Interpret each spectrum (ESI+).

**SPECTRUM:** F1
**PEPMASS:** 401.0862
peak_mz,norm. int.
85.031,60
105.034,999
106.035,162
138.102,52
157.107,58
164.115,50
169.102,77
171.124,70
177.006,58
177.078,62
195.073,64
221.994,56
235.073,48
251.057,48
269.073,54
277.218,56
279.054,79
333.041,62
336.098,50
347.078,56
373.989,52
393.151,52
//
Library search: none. No confident formula. Small ions: 171.124 C7H15N4O+, 169.102 C13H13+, 138.102 C7H12N3+. RT 218 s.

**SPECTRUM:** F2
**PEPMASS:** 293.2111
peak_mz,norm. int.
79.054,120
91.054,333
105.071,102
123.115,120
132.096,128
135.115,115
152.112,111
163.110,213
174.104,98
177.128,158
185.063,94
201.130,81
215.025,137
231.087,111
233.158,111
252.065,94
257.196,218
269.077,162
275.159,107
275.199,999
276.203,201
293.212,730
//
Tentative composition C18H29O3+. RT 250 s.

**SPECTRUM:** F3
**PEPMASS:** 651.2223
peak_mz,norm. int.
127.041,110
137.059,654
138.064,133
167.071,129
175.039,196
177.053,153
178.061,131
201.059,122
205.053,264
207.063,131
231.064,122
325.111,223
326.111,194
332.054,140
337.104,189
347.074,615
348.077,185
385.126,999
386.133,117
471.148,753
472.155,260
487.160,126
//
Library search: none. No confident formula. Small ions: 167.071 C9H11O3+. RT 199 s.

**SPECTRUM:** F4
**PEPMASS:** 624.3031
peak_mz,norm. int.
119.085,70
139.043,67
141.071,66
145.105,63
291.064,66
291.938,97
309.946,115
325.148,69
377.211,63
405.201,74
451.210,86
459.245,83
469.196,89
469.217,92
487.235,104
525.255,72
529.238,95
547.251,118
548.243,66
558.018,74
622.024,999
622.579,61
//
Composition C31H46NO12+; not identified further. A better scan would help confirm this. Some main peaks are unassigned, so the spectrum may be mixed. RT 227 s.

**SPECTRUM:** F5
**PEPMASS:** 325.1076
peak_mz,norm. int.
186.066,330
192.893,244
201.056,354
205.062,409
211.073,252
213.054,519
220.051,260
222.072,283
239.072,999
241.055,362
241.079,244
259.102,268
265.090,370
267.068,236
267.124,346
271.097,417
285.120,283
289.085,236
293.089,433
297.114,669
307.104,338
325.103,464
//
Likely formula C19H16O5 ([M+H]+, ion C19H17O5+). Some main peaks are unassigned, so the spectrum may be mixed. RT 214 s.

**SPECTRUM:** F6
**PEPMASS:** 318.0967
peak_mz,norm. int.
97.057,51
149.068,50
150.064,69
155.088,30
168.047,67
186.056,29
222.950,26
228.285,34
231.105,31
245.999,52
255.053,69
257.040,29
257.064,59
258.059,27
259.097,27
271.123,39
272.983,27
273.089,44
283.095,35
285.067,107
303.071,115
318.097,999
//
Composition C16H16NO6+; not identified further. A better scan would help confirm this. RT 263 s.

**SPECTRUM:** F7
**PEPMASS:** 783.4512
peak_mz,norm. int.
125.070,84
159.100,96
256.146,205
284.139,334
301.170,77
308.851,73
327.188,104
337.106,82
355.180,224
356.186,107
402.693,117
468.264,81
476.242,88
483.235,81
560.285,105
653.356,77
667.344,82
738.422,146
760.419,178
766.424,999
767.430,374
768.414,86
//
Tentative composition C38H59N10O8+. This ion alone may not settle the call. RT 257 s.
Assigned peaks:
  125.070 C6H9N2O+
  256.146 C17H20O2+•
  483.235 C24H31N6O5+
  766.424 C38H56N9O8+ (loss of NH3)

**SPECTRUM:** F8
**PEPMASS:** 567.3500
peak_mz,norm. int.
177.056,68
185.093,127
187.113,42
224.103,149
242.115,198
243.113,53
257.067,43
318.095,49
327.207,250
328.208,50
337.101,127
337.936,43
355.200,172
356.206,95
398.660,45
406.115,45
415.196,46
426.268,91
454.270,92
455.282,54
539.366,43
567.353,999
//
Likely formula C27H46N6O7 ([M+H]+, ion C27H47N6O7+). RT 226 s.
Possible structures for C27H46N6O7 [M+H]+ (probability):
  38% Cyclo(glycylleucylvalylleucylprolylseryl), CC(C)CC1N=C(O)C(C(C)C)N=C(O)C(CC(C)C)N=C(O)CN=C(O)C(CO)N=C(O)C2CCCN2C1=O
  62% other
Assigned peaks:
  177.056 C10H9O3+
  185.093 C8H13N2O3+
  224.103 C10H14N3O3+
  243.113 C14H15N2O2+
  327.207 C20H27N2O2+
  337.101 C13H15N5O6+•
  356.206 C18H30NO6+
  454.270 C26H36N3O4+ (loss of CH11N3O3)
  567.353 C27H47N6O7+ precursor

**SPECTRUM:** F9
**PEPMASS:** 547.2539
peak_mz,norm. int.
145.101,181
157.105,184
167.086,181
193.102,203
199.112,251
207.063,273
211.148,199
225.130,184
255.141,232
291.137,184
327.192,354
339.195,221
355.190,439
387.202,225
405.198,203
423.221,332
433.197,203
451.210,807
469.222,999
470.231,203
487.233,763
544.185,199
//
Tentative composition C29H39O10+. RT 224 s.
Assigned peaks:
  145.101 C11H13+
  167.086 C13H11+
  193.102 C15H13+
  199.112 C14H15O+
  211.148 C16H19+
  339.195 C22H27O3+
  355.190 C22H27O4+ (loss of C7H12O6)
  387.202 C19H31O8+ (loss of C10H8O2)
  451.210 C27H31O6+ (loss of C2H8O4)
  469.222 C27H33O7+ (loss of C2H6O3)
  470.231 C27H34O7+•
  487.233 C27H35O8+ (loss of C2H4O2)

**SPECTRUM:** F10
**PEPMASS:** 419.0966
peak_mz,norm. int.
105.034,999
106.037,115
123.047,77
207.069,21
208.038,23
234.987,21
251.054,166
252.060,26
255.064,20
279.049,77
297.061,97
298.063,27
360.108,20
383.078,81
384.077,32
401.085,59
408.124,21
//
Tentative composition C20H19O10+. A better scan would help confirm this. RT 230 s.
Assigned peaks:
  105.034 C7H5O+
  279.049 C13H11O7+ (loss of C7H8O3)
  297.061 C13H13O8+ (loss of C7H6O2)
  383.078 C20H15O8+ (loss of 2 H2O)

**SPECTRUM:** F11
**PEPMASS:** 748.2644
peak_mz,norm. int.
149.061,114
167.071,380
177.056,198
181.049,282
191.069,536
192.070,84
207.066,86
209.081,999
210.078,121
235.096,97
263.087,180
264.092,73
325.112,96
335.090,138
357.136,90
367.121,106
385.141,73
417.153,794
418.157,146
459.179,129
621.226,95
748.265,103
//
Tentative composition C32H46NO19+. A better scan would help confirm this. RT 193 s.
Assigned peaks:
  149.061 C9H9O2+
  167.071 C9H11O3+
  177.056 C10H9O3+
  181.049 C9H9O4+
  207.066 C11H11O4+
  209.081 C11H13O4+
  235.096 C13H15O4+
  263.087 C21H11+
  367.121 C24H17NO3+•
  621.226 C23H41O19+ (loss of C9H5N)
  748.265 C32H46NO19+ precursor

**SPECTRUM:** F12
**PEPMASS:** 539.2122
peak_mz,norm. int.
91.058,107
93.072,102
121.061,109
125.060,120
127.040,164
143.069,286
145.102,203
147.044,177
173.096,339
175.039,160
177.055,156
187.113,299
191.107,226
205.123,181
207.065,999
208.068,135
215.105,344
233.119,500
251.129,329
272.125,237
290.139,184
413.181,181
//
Tentative composition C26H35O12+. RT 197 s.
Assigned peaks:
  125.060 C7H9O2+
  127.040 C6H7O3+
  145.102 C11H13+
  147.044 C9H7O2+
  173.096 C12H13O+
  175.039 C10H7O3+
  177.055 C10H9O3+
  191.107 C12H15O2+
  205.123 C13H17O2+
  207.065 C11H11O4+
  233.119 C14H17O3+
  251.129 C14H19O4+
  272.125 C13H20O6+•
  413.181 C20H29O9+ (loss of C6H6O3)

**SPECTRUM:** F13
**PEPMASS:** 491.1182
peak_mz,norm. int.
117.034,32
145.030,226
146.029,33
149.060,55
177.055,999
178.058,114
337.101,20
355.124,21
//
Composition C23H23O12+; not identified further. A better scan would help confirm this. RT 195 s.
Assigned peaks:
  145.030 C9H5O2+
  149.060 C9H9O2+
  177.055 C10H9O3+

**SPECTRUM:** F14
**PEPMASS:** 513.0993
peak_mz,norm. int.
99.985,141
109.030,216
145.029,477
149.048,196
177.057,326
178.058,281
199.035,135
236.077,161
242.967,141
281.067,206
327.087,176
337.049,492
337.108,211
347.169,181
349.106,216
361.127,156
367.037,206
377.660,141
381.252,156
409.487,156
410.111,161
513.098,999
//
Tentative composition C23H22NaO12+. A better scan would help confirm this. RT 219 s.

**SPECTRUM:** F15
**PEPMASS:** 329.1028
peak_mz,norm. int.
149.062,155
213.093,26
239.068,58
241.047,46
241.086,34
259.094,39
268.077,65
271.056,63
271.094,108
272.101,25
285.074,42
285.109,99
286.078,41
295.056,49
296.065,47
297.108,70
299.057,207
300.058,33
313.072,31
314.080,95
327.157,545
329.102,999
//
Composition C18H17O6+; not identified further. A better scan would help confirm this. RT 248 s.

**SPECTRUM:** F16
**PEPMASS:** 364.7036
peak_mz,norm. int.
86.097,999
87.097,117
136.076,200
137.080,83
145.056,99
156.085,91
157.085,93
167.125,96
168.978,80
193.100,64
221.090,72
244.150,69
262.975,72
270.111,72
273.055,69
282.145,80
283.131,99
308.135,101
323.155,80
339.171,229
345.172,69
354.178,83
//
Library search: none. No confident formula. Small ions: 136.076 C8H10NO+, 86.097 C5H12N+. Possible markers: 136.076 (tyrosine immonium), 86.097 (leucine or isoleucine immonium). RT 236 s.

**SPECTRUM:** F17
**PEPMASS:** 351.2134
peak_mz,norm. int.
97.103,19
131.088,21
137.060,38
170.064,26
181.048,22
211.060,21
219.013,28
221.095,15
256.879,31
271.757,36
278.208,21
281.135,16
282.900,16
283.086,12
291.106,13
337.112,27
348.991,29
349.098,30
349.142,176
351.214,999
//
Tentative composition C18H32NaO5+. This ion alone may not settle the call. RT 249 s.

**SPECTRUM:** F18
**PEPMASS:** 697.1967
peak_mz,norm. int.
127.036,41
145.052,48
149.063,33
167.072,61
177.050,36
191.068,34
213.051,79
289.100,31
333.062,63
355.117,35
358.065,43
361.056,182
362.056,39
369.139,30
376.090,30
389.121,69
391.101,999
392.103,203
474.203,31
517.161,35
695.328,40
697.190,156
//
Tentative composition C31H37O18+. A better scan would help confirm this. RT 229 s.

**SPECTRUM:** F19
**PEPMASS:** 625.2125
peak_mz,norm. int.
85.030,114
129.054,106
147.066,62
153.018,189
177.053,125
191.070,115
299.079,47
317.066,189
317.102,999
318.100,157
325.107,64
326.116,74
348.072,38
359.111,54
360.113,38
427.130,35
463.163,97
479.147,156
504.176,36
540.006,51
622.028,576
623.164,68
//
Likely formula C29H36O15 ([M+H]+, ion C29H37O15+). RT 194 s.
Possible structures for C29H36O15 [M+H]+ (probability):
  13% Methyl hesperidin, COc1ccc(C2CC(=O)c3c(O)cc(OC4OC(COC5OC(C)C(O)C(O)C5O)C(O)C(O)C4O)cc3O2)cc1OC
  4% Methyl hesperidine, AldrichCPR, COc1ccc(C2CC(=O)c3c(OC)cc(OC4OC(COC5OC(C)C(O)C(O)C5O)C(O)C(O)C4O)cc3O2)cc1O
  83% other
Assigned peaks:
  129.054 C6H9O3+
  153.018 C7H5O4+
  191.070 C11H11O3+
  317.066 C16H13O7+
  317.102 C17H17O6+
  325.107 C19H17O5+
  359.111 C19H19O7+

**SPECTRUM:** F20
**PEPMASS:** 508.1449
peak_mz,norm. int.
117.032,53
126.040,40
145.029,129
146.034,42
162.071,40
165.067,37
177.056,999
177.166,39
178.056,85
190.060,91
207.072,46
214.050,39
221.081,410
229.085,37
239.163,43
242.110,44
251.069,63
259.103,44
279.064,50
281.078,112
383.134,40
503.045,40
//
Tentative composition C23H26NO12+. A better scan would help confirm this. RT 200 s.

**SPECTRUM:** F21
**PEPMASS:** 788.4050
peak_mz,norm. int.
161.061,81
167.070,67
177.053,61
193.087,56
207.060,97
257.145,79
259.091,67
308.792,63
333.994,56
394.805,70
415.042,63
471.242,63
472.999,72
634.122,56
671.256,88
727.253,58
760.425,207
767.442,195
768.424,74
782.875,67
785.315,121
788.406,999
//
Tentative composition C38H55N9NaO8+. This ion alone may not settle the call. RT 258 s.

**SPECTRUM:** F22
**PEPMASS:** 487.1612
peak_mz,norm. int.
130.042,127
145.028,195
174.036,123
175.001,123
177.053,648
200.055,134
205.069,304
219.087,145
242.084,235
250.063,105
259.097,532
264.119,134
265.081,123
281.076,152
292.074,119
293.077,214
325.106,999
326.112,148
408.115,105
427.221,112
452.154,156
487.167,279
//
Tentative composition C25H27O10+. A better scan would help confirm this. RT 214 s.

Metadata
Organism: Citrus sinensis
Instrument: maXis 4G
Preparation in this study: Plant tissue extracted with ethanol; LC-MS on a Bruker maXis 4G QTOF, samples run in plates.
Run details: health: Sick; genotype: rootstock: Swingle; strain: Valencia; material: Budwood; hlb disease rating: 4
Data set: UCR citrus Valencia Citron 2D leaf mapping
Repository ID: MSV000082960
